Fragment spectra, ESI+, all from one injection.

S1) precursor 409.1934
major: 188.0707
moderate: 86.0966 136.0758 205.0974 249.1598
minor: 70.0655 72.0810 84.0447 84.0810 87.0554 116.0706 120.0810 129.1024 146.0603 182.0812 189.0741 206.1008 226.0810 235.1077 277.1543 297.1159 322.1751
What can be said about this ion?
Fragments with one fitting formula: 86.0966 C5H12N+, 84.0810 C5H10N+, 84.0447 C4H6NO+, 72.0810 C4H10N+, 70.0655 C4H8N+. Commonly read as 86.0966 (leucine or isoleucine immonium), though other structures fit. Retention time: 1.1 min.

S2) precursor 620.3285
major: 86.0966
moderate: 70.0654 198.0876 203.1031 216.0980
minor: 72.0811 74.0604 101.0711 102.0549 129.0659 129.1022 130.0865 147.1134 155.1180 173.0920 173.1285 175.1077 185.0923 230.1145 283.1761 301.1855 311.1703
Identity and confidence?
Fragments with one fitting formula: 173.0920 C7H13N2O3+, 129.0659 C5H9N2O2+, 102.0549 C4H8NO2+, 101.0711 C4H9N2O+, 86.0966 C5H12N+, 74.0604 C3H8NO+, 72.0811 C4H10N+, 70.0654 C4H8N+. Commonly read as 70.0654 (proline immonium), though other structures fit. Retention time: 1.3 min.

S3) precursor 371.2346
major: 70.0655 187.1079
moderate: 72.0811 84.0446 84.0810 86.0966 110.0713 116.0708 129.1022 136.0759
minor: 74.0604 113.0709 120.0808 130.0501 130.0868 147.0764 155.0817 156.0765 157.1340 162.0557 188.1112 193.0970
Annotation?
Fragments with one fitting formula: 156.0765 C6H10N3O2+, 147.0764 C5H11N2O3+, 130.0868 C6H12NO2+, 130.0501 C5H8NO3+, 116.0708 C5H10NO2+, 113.0709 C5H9N2O+, 86.0966 C5H12N+, 84.0810 C5H10N+, 84.0446 C4H6NO+, 74.0604 C3H8NO+, 72.0811 C4H10N+, 70.0655 C4H8N+. Commonly read as 86.0966 (leucine or isoleucine immonium), 84.0810 (lysine or pipecolate immonium), 84.0446 (glutamate or glutamine fragment), though other structures fit. Candidate ion formulas, none certain: C22H31N2O3+, score 0.12. Retention time: 1.5 min.

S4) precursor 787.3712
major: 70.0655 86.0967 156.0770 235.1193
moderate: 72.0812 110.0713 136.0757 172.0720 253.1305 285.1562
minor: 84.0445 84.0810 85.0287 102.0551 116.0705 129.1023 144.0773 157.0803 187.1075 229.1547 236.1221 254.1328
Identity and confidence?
Fragments with one fitting formula: 116.0705 C5H10NO2+, 86.0967 C5H12N+, 85.0287 C4H5O2+, 84.0810 C5H10N+, 72.0812 C4H10N+, 70.0655 C4H8N+. Commonly read as 86.0967 (leucine or isoleucine immonium), 70.0655 (proline immonium), though other structures fit. Retention time: 1.7 min.

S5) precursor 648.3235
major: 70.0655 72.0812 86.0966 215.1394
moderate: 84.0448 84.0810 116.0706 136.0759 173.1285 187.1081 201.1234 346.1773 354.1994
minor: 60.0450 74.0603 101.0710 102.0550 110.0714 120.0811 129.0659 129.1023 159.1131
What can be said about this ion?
Fragments with one fitting formula: 129.0659 C5H9N2O2+, 116.0706 C5H10NO2+, 102.0550 C4H8NO2+, 101.0710 C4H9N2O+, 86.0966 C5H12N+, 84.0810 C5H10N+, 84.0448 C4H6NO+, 74.0603 C3H8NO+, 72.0812 C4H10N+, 70.0655 C4H8N+, 60.0450 C2H6NO+. Commonly read as 86.0966 (leucine or isoleucine immonium), 84.0810 (lysine or pipecolate immonium), 84.0448 (glutamate or glutamine fragment), though other structures fit. Retention time: 1.7 min.

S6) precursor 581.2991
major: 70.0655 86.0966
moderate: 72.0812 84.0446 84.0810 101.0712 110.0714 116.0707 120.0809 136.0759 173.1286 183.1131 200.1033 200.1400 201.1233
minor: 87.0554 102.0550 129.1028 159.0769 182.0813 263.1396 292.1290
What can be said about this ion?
Fragments with one fitting formula: 129.1028 C6H13N2O+, 116.0707 C5H10NO2+, 102.0550 C4H8NO2+, 101.0712 C4H9N2O+, 87.0554 C3H7N2O+, 86.0966 C5H12N+, 84.0810 C5H10N+, 84.0446 C4H6NO+, 72.0812 C4H10N+, 70.0655 C4H8N+. Commonly read as 86.0966 (leucine or isoleucine immonium), 84.0810 (lysine or pipecolate immonium), 84.0446 (glutamate or glutamine fragment), though other structures fit. Retention time: 1.9 min.

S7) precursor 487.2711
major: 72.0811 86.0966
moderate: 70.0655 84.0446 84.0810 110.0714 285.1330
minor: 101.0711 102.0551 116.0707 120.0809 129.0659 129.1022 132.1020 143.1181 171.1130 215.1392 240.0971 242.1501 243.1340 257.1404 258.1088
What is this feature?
Fragments with one fitting formula: 129.0659 C5H9N2O2+, 116.0707 C5H10NO2+, 102.0551 C4H8NO2+, 101.0711 C4H9N2O+, 86.0966 C5H12N+, 84.0810 C5H10N+, 84.0446 C4H6NO+, 72.0811 C4H10N+, 70.0655 C4H8N+. Commonly read as 86.0966 (leucine or isoleucine immonium), 84.0810 (lysine or pipecolate immonium), 84.0446 (glutamate or glutamine fragment), though other structures fit. Retention time: 1.9 min.

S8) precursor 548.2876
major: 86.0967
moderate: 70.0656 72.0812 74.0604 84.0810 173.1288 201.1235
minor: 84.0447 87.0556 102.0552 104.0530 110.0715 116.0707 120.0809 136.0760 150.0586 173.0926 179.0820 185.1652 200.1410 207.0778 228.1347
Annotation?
Fragments with one fitting formula: 116.0707 C5H10NO2+, 102.0552 C4H8NO2+, 87.0556 C3H7N2O+, 86.0967 C5H12N+, 84.0810 C5H10N+, 84.0447 C4H6NO+, 74.0604 C3H8NO+, 72.0812 C4H10N+, 70.0656 C4H8N+. Commonly read as 86.0967 (leucine or isoleucine immonium), 84.0810 (lysine or pipecolate immonium), 70.0656 (proline immonium), though other structures fit. Retention time: 2.1 min.

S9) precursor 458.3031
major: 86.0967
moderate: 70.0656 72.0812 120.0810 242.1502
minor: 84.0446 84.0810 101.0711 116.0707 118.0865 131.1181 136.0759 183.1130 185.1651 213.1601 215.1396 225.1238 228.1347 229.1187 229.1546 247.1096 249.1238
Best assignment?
Fragments with one fitting formula: 118.0865 C5H12NO2+, 116.0707 C5H10NO2+, 101.0711 C4H9N2O+, 86.0967 C5H12N+, 84.0810 C5H10N+, 84.0446 C4H6NO+, 72.0812 C4H10N+, 70.0656 C4H8N+. Commonly read as 86.0967 (leucine or isoleucine immonium), 70.0656 (proline immonium), though other structures fit. Retention time: 2.2 min.

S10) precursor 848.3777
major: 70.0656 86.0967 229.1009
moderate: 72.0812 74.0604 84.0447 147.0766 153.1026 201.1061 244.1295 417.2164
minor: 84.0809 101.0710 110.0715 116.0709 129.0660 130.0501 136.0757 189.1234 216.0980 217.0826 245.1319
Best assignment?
Tentative composition C34H58N9O14S+. Retention time: 2.2 min.
Annotated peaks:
189.1234 = C8H17N2O3+
153.1026 = C8H13N2O+
147.0766 = C5H11N2O3+
136.0757 = C8H10NO+
130.0501 = C5H8NO3+
129.0660 = C5H9N2O2+
116.0709 = C5H10NO2+
110.0715 = C5H8N3+
101.0710 = C4H9N2O+
86.0967 = C5H12N+
84.0809 = C5H10N+
84.0447 = C4H6NO+
74.0604 = C3H8NO+
72.0812 = C4H10N+
70.0656 = C4H8N+

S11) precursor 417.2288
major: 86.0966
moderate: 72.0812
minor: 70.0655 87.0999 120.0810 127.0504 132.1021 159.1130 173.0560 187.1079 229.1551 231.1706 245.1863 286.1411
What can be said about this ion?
Fragments with one fitting formula: 86.0966 C5H12N+, 72.0812 C4H10N+, 70.0655 C4H8N+. Commonly read as 86.0966 (leucine or isoleucine immonium), though other structures fit. Retention time: 2.3 min.

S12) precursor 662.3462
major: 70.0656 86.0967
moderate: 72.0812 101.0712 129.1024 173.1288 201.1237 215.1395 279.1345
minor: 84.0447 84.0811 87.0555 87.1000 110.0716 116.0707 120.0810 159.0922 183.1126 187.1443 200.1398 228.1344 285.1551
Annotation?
C31H48N7O9+; most likely C31H47N7O9 as [M+H]+. No structure assigned. This scan alone may not settle the call. Retention time: 2.3 min.
Annotated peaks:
228.1344 = C10H18N3O3+
215.1395 = C10H19N2O3+
201.1237 = C9H17N2O3+
200.1398 = C9H18N3O2+
187.1443 = C9H19N2O2+
183.1126 = C9H15N2O2+
173.1288 = C8H17N2O2+
159.0922 = C10H11N2+
129.1024 = C6H13N2O+
116.0707 = C5H10NO2+
110.0716 = C5H8N3+
101.0712 = C4H9N2O+
87.0555 = C3H7N2O+
86.0967 = C5H12N+
84.0811 = C5H10N+
84.0447 = C4H6NO+
72.0812 = C4H10N+
70.0656 = C4H8N+
Possible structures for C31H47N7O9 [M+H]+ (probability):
CC(C)C(NC(=O)C(N)CCC(N)=O)C(=O)NCC(=O)NC(C(=O)N1CCCC1C(=O)NC(Cc1ccc(O)cc1)C(=O)O)C(C)C (in silico) (13%)
other (87%)

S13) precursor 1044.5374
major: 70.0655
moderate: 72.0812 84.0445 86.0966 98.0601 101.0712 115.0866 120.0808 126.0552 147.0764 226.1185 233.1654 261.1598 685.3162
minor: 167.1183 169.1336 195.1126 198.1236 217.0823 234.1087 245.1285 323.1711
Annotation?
Fragments with one fitting formula: 147.0764 C5H11N2O3+, 115.0866 C5H11N2O+, 101.0712 C4H9N2O+, 86.0966 C5H12N+, 84.0445 C4H6NO+, 72.0812 C4H10N+, 70.0655 C4H8N+. Commonly read as 86.0966 (leucine or isoleucine immonium), 84.0445 (glutamate or glutamine fragment), 70.0655 (proline immonium), though other structures fit. Retention time: 2.4 min.

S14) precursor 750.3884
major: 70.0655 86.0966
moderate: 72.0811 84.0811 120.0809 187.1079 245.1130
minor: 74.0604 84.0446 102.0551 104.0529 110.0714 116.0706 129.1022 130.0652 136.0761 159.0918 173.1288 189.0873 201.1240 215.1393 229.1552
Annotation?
Fragments with one fitting formula: 159.0918 C10H11N2+, 130.0652 C9H8N+, 116.0706 C5H10NO2+, 102.0551 C4H8NO2+, 86.0966 C5H12N+, 84.0811 C5H10N+, 84.0446 C4H6NO+, 74.0604 C3H8NO+, 72.0811 C4H10N+, 70.0655 C4H8N+. Commonly read as 86.0966 (leucine or isoleucine immonium), 84.0811 (lysine or pipecolate immonium), 70.0655 (proline immonium), though other structures fit. Retention time: 2.6 min.

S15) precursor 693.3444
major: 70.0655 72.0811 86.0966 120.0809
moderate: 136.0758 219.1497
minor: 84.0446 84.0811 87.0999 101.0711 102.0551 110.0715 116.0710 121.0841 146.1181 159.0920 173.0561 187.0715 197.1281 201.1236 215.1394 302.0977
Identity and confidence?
Tentative composition C30H50N6NaO11+. Another ion of the same compound would help confirm this. Retention time: 2.9 min.
Annotated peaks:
219.1497 = C13H19N2O+
201.1236 = C9H17N2O3+
197.1281 = C10H17N2O2+
159.0920 = C10H11N2+
146.1181 = C7H16NO2+
136.0758 = C8H10NO+
116.0710 = C5H10NO2+
110.0715 = C5H8N3+
102.0551 = C4H8NO2+
101.0711 = C4H9N2O+
86.0966 = C5H12N+
84.0811 = C5H10N+
84.0446 = C4H6NO+
72.0811 = C4H10N+
70.0655 = C4H8N+

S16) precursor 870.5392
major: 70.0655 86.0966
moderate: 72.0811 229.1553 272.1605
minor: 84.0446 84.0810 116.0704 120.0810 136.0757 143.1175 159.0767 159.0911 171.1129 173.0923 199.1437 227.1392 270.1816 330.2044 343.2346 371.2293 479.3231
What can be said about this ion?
Fragments with one fitting formula: 116.0704 C5H10NO2+, 86.0966 C5H12N+, 84.0810 C5H10N+, 72.0811 C4H10N+, 70.0655 C4H8N+. Commonly read as 86.0966 (leucine or isoleucine immonium), 70.0655 (proline immonium), though other structures fit. Retention time: 2.9 min.

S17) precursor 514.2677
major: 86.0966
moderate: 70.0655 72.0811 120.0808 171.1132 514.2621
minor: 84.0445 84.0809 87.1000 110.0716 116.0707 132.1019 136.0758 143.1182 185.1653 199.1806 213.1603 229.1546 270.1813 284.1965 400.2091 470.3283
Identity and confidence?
Tentative composition C26H36N5O6+. Another ion of the same compound would help confirm this. Retention time: 3.0 min.
Annotated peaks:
514.2621 = precursor
284.1965 = C14H26N3O3+
270.1813 = C13H24N3O3+
229.1546 = C11H21N2O3+
213.1603 = C11H21N2O2+
199.1806 = C11H23N2O+
185.1653 = C10H21N2O+
171.1132 = C8H15N2O2+
143.1182 = C7H15N2O+
136.0758 = C8H10NO+
132.1019 = C6H14NO2+
116.0707 = C5H10NO2+
110.0716 = C5H8N3+
86.0966 = C5H12N+
84.0809 = C5H10N+
84.0445 = C4H6NO+
72.0811 = C4H10N+
70.0655 = C4H8N+

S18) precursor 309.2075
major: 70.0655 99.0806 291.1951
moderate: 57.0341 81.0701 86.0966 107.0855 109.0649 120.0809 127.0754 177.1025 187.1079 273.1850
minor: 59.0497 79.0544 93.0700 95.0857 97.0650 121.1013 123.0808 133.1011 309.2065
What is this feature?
Fragments with one fitting formula: 133.1011 C10H13+, 121.1013 C9H13+, 107.0855 C8H11+, 95.0857 C7H11+, 93.0700 C7H9+, 86.0966 C5H12N+, 81.0701 C6H9+, 79.0544 C6H7+, 70.0655 C4H8N+, 59.0497 C3H7O+, 57.0341 C3H5O+. Commonly read as 86.0966 (leucine or isoleucine immonium), 70.0655 (proline immonium), though other structures fit. Retention time: 3.0 min.

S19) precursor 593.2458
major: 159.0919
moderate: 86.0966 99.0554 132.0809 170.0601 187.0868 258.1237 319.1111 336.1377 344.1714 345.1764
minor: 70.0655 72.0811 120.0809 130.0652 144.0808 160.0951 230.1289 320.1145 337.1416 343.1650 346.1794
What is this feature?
Fragments with one fitting formula: 159.0919 C10H11N2+, 144.0808 C10H10N+, 132.0809 C9H10N+, 130.0652 C9H8N+, 99.0554 C4H7N2O+, 86.0966 C5H12N+, 72.0811 C4H10N+, 70.0655 C4H8N+. Commonly read as 159.0919 (tryptophan immonium), 86.0966 (leucine or isoleucine immonium), though other structures fit. Retention time: 3.2 min.

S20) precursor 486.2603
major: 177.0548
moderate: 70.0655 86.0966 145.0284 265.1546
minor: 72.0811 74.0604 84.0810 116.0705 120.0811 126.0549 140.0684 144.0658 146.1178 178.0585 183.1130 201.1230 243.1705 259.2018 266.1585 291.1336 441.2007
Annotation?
Fragments with one fitting formula: 144.0658 C6H10NO3+, 116.0705 C5H10NO2+, 86.0966 C5H12N+, 74.0604 C3H8NO+, 72.0811 C4H10N+, 70.0655 C4H8N+. Commonly read as 86.0966 (leucine or isoleucine immonium), 70.0655 (proline immonium), though other structures fit. Candidate ion formulas, none certain: C26H36N3O6+, score 0.08. Retention time: 3.2 min.

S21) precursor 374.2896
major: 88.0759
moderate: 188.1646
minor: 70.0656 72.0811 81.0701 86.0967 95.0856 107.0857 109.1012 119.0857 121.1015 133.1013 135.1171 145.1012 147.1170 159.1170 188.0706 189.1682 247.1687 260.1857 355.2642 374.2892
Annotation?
Candidate ion formulas, none certain: C20H40NO5+, score 0.57. Assuming C20H40NO5+: main product ions: 260.1857 C13H26NO4+, 188.1646 C10H22NO2+, 159.1170 C12H15+, 147.1170 C11H15+, 145.1012 C11H13+, 135.1171 C10H15+, 133.1013 C10H13+, 121.1015 C9H13+, 119.0857 C9H11+, 109.1012 C8H13+, 107.0857 C8H11+, 95.0856 C7H11+, 81.0701 C6H9+. Retention time: 3.4 min.

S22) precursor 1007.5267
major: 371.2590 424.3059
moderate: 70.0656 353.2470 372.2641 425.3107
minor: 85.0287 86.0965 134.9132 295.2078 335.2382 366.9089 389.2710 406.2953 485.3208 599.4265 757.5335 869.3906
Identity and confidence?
Fragments with one fitting formula: 86.0965 C5H12N+, 85.0287 C4H5O2+, 70.0656 C4H8N+. Commonly read as 70.0656 (proline immonium), though other structures fit. Retention time: 3.7 min.

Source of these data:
Species: Mus musculus
Mass spectrometer: QExactive
Preparation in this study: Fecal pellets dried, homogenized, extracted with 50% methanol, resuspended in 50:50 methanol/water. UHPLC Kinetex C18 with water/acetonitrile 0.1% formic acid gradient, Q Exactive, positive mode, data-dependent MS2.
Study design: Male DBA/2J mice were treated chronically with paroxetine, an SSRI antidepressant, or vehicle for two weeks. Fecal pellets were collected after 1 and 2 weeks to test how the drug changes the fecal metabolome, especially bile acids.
Time: 2 weeks
Strain: DBA/2J
Material: feces
Data set: Mouse Paroxetine administration
Tags: fecal metabolome, paroxetine, mouse
Accession: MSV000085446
